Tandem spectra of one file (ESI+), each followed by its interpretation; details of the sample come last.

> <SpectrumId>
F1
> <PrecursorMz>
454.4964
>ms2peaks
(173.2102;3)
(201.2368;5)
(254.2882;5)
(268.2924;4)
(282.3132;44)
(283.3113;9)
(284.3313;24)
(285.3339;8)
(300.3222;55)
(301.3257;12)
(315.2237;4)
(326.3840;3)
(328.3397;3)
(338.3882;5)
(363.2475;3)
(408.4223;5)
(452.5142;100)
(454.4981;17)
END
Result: Ion formula probably C30H64NO+. This scan alone may not settle the call. Some main peaks are unassigned, so the spectrum may be mixed. Retention 10.1 min.

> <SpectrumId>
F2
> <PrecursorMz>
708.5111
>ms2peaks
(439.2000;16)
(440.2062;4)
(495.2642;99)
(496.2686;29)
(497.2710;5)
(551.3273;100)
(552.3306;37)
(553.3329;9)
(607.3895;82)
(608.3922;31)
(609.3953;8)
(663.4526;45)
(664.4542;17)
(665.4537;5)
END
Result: Ranked ion formulas (unconfirmed): C37H75NO9P+, score 0.11. Retention 10.2 min.

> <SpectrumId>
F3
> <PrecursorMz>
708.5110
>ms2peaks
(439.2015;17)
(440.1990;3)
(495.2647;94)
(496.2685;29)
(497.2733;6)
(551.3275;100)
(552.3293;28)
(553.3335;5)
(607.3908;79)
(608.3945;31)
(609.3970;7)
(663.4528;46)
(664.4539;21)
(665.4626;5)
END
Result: Ranked ion formulas (unconfirmed): C37H75NO9P+, score 0.10. Retention 10.2 min.

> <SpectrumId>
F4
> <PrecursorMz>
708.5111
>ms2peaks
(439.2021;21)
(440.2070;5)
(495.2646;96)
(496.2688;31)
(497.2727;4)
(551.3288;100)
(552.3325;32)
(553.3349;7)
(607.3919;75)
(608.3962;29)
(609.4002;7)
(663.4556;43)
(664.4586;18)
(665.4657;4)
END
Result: Precursor loses C2H7N to 663.4556. Ranked ion formulas (unconfirmed): C37H75NO9P+, score 0.10. Retention 10.2 min.

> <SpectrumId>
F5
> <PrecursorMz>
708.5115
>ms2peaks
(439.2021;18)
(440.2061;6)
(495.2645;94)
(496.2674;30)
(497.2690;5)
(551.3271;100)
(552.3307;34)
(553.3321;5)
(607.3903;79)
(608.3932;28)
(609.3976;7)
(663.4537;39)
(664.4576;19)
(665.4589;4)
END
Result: Ranked ion formulas (unconfirmed): C37H75NO9P+, score 0.11. Retention 10.2 min.

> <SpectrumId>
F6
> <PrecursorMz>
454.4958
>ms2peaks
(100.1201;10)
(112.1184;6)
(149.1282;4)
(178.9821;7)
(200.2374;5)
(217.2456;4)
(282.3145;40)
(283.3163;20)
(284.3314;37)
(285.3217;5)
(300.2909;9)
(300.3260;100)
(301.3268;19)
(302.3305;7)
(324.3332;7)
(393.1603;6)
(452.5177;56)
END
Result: Ion formula probably C30H64NO+. This scan alone may not settle the call. Estimated probability 0.50. Retention 10.3 min.
Peak formulas, by exact mass: 300.3260: C19H42NO+; 284.3314: C19H42N+; 200.2374: C13H30N+

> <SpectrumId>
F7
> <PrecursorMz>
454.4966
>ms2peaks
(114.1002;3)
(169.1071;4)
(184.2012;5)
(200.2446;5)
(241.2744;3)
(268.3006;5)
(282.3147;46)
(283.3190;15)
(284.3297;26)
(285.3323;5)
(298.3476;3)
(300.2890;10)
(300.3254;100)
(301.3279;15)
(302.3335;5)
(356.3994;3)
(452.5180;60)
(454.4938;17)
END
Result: Ion formula probably C30H64NO+. This scan alone may not settle the call. Retention 10.3 min.

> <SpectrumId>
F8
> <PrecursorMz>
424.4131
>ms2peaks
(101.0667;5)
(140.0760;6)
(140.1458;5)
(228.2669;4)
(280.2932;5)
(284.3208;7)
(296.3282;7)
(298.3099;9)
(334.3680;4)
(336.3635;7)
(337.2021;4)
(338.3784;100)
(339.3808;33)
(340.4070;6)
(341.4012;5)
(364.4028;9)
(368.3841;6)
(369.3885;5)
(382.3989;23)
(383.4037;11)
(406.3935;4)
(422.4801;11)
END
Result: Ion formula probably C27H54NO2+. Estimated probability 0.75. Retention 10.3 min.
Peak formulas, by exact mass: 338.3784: C23H48N+ (loss of C4H6O2); 336.3635: C23H46N+ (loss of C4H8O2); 298.3099: C19H40NO+

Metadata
Organism or sample type: Trachymyrmex septentrionalis fungus garden with Trichoderma
Instrument: impact
Study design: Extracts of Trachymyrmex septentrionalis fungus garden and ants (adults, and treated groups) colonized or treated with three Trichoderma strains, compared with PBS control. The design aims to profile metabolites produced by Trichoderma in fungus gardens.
Run details: treatment: Trichoderma sp. JKS1884; extract: dichloromethane-methanol 2:1; material: fungus garden
Title: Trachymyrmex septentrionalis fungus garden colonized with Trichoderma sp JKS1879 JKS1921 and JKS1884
